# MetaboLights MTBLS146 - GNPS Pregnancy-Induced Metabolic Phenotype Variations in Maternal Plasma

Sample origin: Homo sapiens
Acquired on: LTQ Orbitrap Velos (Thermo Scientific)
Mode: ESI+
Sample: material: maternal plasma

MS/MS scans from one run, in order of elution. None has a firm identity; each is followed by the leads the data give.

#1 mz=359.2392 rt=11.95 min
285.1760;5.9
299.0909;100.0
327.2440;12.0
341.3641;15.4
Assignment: Likely siloxane background ion. This scan alone may not settle the call.

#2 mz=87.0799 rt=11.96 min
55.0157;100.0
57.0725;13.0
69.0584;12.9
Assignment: Ion formula probably C5H11O+. Some main peaks are unassigned, so the spectrum may be mixed.

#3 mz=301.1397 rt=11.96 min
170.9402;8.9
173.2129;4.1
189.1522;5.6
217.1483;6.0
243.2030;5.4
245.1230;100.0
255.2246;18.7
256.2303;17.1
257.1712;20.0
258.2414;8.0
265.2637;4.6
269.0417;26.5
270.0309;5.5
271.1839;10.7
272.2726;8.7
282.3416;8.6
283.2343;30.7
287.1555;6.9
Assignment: Composition C16H22NaO4+; not identified further. Another ion of the same compound would help confirm this. Some main peaks are unassigned, so the spectrum may be mixed.

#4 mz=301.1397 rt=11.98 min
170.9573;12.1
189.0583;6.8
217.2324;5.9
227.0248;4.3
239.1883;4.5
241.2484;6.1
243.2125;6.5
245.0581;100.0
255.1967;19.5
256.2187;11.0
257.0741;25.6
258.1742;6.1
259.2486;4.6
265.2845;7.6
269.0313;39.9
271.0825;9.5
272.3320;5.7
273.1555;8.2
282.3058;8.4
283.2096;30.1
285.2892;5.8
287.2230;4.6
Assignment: Composition C16H22NaO4+; not identified further. Another ion of the same compound would help confirm this. Some main peaks are unassigned, so the spectrum may be mixed.

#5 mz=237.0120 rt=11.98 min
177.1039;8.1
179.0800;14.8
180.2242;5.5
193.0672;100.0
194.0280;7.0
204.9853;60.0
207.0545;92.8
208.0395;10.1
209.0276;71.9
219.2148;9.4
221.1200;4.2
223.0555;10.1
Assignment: Likely inorganic or metal-containing ion. This scan alone may not settle the call.

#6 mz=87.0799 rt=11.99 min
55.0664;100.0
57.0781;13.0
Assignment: Ion formula probably C5H11O+. This scan alone may not settle the call. Some main peaks are unassigned, so the spectrum may be mixed.

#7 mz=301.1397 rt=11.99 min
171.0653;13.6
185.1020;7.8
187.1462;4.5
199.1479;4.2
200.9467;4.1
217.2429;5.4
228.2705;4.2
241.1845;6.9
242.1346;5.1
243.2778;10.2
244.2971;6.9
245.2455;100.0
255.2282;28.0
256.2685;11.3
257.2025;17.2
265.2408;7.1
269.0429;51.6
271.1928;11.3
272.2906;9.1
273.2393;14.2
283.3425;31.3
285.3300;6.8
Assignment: Ion formula probably C16H22NaO4+. Another ion of the same compound would help confirm this. Some main peaks are unassigned, so the spectrum may be mixed.

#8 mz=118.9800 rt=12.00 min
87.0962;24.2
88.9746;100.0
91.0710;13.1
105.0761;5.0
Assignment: Likely inorganic or metal-containing ion. This scan alone may not settle the call.

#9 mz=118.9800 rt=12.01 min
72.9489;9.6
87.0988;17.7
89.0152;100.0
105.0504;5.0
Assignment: Likely inorganic or metal-containing ion. This scan alone may not settle the call.

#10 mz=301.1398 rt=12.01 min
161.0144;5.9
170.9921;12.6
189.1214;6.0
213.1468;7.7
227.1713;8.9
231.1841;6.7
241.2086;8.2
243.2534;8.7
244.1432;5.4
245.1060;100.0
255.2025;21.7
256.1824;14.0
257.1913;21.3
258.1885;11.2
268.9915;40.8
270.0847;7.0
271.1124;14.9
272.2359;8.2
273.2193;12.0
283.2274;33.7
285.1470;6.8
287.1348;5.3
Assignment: Ion formula probably C16H22NaO4+. Another ion of the same compound would help confirm this. Some main peaks are unassigned, so the spectrum may be mixed.

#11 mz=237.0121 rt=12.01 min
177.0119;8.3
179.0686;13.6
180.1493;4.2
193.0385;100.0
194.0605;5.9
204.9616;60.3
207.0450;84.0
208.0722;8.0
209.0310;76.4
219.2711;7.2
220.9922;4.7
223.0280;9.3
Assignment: Likely inorganic or metal-containing ion. This scan alone may not settle the call.

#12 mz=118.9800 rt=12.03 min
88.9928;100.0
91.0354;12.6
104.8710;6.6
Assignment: Likely inorganic or metal-containing ion. This scan alone may not settle the call.

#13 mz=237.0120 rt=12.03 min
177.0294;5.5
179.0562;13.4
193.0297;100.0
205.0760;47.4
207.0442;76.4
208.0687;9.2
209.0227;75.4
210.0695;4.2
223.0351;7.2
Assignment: Likely inorganic or metal-containing ion. This scan alone may not settle the call.

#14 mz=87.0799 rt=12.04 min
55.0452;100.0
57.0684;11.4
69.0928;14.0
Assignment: Composition C5H11O+; not identified further. This scan alone may not settle the call. Some main peaks are unassigned, so the spectrum may be mixed.

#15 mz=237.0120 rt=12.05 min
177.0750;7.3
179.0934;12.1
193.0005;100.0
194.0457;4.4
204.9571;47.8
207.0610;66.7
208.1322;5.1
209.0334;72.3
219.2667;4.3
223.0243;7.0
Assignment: Likely inorganic or metal-containing ion. This scan alone may not settle the call.

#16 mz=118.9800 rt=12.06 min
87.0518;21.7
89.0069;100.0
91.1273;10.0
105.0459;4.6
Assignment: Likely inorganic or metal-containing ion. This scan alone may not settle the call.

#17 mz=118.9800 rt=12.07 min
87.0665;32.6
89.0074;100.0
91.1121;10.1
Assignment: Likely inorganic or metal-containing ion. This scan alone may not settle the call.

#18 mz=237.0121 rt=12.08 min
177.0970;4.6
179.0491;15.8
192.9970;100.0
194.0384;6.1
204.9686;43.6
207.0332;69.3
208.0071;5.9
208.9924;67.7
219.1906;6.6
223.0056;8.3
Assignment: Likely inorganic or metal-containing ion. This scan alone may not settle the call.

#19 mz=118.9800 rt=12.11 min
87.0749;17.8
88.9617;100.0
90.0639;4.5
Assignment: Likely inorganic or metal-containing ion. This scan alone may not settle the call.

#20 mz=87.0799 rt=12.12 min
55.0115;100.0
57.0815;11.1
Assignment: Ion formula probably C5H11O+. This scan alone may not settle the call. Some main peaks are unassigned, so the spectrum may be mixed.

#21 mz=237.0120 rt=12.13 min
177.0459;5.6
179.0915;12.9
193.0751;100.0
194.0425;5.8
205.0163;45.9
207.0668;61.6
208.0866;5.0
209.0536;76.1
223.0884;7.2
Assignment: Likely inorganic or metal-containing ion. This scan alone may not settle the call.

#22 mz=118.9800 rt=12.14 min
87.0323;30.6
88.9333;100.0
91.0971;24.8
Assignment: Likely inorganic or metal-containing ion. This scan alone may not settle the call.
